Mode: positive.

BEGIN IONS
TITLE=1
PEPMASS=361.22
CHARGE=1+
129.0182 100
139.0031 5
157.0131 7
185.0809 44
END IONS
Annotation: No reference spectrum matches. No confident formula. Low-mass fragments fit 129.0182 C5H5O4+. Retention time: 1.8 min.

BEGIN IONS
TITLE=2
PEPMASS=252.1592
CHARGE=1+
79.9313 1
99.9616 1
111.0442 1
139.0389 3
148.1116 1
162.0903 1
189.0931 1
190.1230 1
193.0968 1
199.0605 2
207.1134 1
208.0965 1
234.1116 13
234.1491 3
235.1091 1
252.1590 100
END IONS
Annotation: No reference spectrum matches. No confident formula. Low-mass fragments fit 148.1116 C10H14N+, 139.0389 C7H7O3+, 111.0442 C6H7O2+. Retention time: 1.6 min.

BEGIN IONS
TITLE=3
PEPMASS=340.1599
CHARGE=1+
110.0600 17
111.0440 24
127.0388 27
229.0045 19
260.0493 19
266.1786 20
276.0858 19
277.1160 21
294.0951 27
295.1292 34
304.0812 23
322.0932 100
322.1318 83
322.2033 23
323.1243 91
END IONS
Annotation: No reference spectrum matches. No confident formula. Low-mass fragments fit 127.0388 C6H7O3+, 111.0440 C6H7O2+, 110.0600 C6H8NO+. Retention time: 1.6 min.

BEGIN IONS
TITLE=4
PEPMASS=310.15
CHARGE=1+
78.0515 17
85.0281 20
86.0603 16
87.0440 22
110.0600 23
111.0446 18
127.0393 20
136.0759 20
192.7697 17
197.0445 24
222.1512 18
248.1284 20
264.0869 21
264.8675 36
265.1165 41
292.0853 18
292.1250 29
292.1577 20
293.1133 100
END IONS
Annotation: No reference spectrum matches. No confident formula. Low-mass fragments fit 110.0600 C6H8NO+, 87.0440 C4H7O2+, 86.0603 C4H8NO+, 85.0281 C4H5O2+. Retention time: 1.6 min.

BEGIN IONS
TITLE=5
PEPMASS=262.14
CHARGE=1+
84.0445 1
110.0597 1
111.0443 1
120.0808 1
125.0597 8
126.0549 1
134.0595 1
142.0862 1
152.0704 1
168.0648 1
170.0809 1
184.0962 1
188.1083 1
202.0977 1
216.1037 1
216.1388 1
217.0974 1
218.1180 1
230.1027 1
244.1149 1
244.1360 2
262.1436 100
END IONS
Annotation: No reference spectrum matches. No confident formula. Low-mass fragments fit 152.0704 C8H10NO2+, 142.0862 C7H12NO2+, 126.0549 C6H8NO2+, 125.0597 C7H9O2+, 120.0808 C8H10N+, 111.0443 C6H7O2+, 110.0597 C6H8NO+, 84.0445 C4H6NO+. Retention time: 1.7 min.

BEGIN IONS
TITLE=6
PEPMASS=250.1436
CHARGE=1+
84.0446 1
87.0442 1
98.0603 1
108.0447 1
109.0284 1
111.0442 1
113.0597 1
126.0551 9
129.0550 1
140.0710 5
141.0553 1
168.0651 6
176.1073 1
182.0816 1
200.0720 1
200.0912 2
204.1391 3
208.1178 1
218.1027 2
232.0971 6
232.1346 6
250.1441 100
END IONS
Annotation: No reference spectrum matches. No confident formula. Low-mass fragments fit 141.0553 C7H9O3+, 140.0710 C7H10NO2+, 129.0550 C6H9O3+, 126.0551 C6H8NO2+, 108.0447 C6H6NO+, 98.0603 C5H8NO+, 87.0442 C4H7O2+, 84.0446 C4H6NO+. Often a marker: 84.0446 (glutamate or glutamine fragment); isomers are possible. Retention time: 1.7 min.

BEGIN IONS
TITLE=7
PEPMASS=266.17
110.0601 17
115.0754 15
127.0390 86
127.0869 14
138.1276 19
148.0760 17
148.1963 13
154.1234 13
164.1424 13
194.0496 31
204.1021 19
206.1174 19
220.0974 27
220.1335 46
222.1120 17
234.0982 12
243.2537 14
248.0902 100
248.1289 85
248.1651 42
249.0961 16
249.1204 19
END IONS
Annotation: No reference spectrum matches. No confident formula. Low-mass fragments fit 138.1276 C9H16N+, 115.0754 C6H11O2+. Retention time: 1.8 min.

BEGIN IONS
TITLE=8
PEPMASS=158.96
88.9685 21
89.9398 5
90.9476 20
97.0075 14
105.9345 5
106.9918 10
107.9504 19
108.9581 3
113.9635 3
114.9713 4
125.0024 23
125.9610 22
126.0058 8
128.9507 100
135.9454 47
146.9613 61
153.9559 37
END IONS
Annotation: Likely inorganic or metal-containing ion. Retention time: 1.6 min.

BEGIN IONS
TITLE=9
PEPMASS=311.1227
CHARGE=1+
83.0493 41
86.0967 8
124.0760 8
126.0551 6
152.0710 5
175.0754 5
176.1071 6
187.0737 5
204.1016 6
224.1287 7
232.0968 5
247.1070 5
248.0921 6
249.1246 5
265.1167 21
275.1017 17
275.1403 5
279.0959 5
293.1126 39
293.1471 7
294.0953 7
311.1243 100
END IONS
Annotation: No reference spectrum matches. No confident formula. Low-mass fragments fit 152.0710 C8H10NO2+, 126.0551 C6H8NO2+, 124.0760 C7H10NO+, 86.0967 C5H12N+, 83.0493 C5H7O+. Often a marker: 86.0967 (leucine or isoleucine immonium); isomers are possible. Retention time: 1.7 min.

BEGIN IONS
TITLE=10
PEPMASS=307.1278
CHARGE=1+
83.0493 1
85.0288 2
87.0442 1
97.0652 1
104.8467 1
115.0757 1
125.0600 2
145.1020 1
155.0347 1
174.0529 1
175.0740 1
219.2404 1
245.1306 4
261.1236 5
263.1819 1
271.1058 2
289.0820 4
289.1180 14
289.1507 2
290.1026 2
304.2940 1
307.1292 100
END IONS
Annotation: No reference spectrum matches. No confident formula. Low-mass fragments fit 125.0600 C7H9O2+, 115.0757 C6H11O2+, 97.0652 C6H9O+, 87.0442 C4H7O2+, 85.0288 C4H5O2+, 83.0493 C5H7O+. Retention time: 1.7 min.

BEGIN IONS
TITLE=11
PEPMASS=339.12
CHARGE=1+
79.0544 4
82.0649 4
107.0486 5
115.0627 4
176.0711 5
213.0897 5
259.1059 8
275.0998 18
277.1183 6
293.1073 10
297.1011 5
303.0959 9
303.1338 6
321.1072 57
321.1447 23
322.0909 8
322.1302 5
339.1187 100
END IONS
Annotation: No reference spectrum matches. No confident formula. Low-mass fragments fit 82.0649 C5H8N+, 79.0544 C6H7+. Retention time: 1.6 min.

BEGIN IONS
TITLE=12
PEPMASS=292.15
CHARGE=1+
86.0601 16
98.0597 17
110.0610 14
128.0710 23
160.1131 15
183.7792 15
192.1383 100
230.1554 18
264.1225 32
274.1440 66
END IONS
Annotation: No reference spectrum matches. No confident formula. Low-mass fragments fit 128.0710 C6H10NO2+, 98.0597 C5H8NO+, 86.0601 C4H8NO+. Retention time: 1.6 min.

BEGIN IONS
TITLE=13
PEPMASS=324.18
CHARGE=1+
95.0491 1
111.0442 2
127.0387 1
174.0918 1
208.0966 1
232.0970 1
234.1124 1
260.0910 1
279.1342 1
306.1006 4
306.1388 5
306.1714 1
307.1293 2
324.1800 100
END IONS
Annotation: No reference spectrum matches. No confident formula. Low-mass fragments fit 127.0387 C6H7O3+, 111.0442 C6H7O2+, 95.0491 C6H7O+. Retention time: 1.7 min.

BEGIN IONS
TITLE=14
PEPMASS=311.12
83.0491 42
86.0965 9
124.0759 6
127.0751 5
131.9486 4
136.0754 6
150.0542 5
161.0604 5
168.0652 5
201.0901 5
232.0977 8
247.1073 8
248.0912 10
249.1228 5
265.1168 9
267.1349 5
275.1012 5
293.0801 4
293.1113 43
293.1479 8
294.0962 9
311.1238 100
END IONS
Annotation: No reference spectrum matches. No confident formula. Low-mass fragments fit 136.0754 C8H10NO+, 127.0751 C7H11O2+, 124.0759 C7H10NO+, 86.0965 C5H12N+, 83.0491 C5H7O+. Often a marker: 86.0965 (leucine or isoleucine immonium); isomers are possible. Retention time: 1.6 min.

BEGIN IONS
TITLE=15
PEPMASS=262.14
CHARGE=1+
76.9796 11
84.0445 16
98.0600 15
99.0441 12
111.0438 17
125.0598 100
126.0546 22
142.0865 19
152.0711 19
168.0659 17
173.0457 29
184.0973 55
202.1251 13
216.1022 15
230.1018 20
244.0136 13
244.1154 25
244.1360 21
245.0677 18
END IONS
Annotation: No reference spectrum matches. No confident formula. Low-mass fragments fit 168.0659 C8H10NO3+, 152.0711 C8H10NO2+, 142.0865 C7H12NO2+, 125.0598 C7H9O2+, 111.0438 C6H7O2+, 99.0441 C5H7O2+, 98.0600 C5H8NO+, 84.0445 C4H6NO+. Often a marker: 84.0445 (glutamate or glutamine fragment); isomers are possible. Retention time: 1.6 min.

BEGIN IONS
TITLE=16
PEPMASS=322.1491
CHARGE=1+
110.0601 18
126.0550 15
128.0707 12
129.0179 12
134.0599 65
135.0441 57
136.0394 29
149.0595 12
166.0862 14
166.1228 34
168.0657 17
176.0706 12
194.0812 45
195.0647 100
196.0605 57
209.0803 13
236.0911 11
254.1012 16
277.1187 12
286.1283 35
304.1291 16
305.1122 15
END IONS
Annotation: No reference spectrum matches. No confident formula. Low-mass fragments fit 168.0657 C8H10NO3+, 166.1228 C10H16NO+, 128.0707 C6H10NO2+, 126.0550 C6H8NO2+, 110.0601 C6H8NO+. Retention time: 1.7 min.

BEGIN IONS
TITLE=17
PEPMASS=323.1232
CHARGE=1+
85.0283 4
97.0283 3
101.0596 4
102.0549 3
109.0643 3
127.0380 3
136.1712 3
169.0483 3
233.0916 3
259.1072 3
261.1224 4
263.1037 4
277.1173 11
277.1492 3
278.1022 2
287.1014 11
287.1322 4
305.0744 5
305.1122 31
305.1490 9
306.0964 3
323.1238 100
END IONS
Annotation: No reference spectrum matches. No confident formula. Low-mass fragments fit 102.0549 C4H8NO2+, 101.0596 C5H9O2+, 97.0283 C5H5O2+, 85.0283 C4H5O2+. Retention time: 1.5 min.

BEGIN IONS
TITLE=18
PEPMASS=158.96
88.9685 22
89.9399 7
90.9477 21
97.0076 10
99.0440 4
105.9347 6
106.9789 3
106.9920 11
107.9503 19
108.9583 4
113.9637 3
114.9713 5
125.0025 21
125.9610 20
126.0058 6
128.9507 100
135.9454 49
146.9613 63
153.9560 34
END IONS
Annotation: Likely inorganic or metal-containing ion. Retention time: 1.7 min.

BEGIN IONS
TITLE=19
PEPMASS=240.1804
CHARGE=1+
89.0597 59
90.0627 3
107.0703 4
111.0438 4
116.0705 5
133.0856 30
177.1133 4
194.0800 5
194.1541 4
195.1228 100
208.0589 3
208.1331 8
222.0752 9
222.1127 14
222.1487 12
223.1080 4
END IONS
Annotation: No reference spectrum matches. No confident formula. Retention time: 1.7 min.

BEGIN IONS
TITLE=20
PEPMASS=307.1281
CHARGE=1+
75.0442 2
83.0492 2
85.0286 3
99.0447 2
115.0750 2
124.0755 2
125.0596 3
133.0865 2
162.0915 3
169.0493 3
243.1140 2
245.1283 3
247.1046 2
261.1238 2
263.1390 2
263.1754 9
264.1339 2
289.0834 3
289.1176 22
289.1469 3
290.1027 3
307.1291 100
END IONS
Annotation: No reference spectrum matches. No confident formula. Low-mass fragments fit 133.0865 C6H13O3+, 125.0596 C7H9O2+, 124.0755 C7H10NO+, 99.0447 C5H7O2+, 85.0286 C4H5O2+, 83.0492 C5H7O+, 75.0442 C3H7O2+. Retention time: 1.5 min.

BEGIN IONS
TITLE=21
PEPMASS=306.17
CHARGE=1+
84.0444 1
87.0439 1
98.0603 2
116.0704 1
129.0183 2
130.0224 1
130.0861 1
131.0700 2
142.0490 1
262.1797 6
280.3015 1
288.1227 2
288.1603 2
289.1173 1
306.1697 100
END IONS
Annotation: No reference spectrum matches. No confident formula. Low-mass fragments fit 131.0700 C6H11O3+, 130.0861 C6H12NO2+, 129.0183 C5H5O4+, 116.0704 C5H10NO2+, 98.0603 C5H8NO+, 87.0439 C4H7O2+, 84.0444 C4H6NO+. Often a marker: 84.0444 (glutamate or glutamine fragment); isomers are possible. Retention time: 1.7 min.

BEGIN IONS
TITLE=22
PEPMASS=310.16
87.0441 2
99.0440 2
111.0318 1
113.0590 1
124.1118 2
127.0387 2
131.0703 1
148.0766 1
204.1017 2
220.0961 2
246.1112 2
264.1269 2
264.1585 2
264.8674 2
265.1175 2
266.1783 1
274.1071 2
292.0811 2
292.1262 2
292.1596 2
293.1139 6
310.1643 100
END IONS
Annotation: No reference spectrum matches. No confident formula. Low-mass fragments fit 131.0703 C6H11O3+, 124.1118 C8H14N+, 99.0440 C5H7O2+, 87.0441 C4H7O2+. Retention time: 1.7 min.

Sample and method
Source given for the study: environmental samples
MS platform: Q Exactive
Preparation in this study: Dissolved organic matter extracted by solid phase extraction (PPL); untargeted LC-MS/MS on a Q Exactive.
This injection: extract: solid phase extraction PPL; material: coral reef dissolved organic matter (PPL extract); setting: coral reef incubation experiment
Data set: Coral reef DOM - REACTOME Hawaii 2017
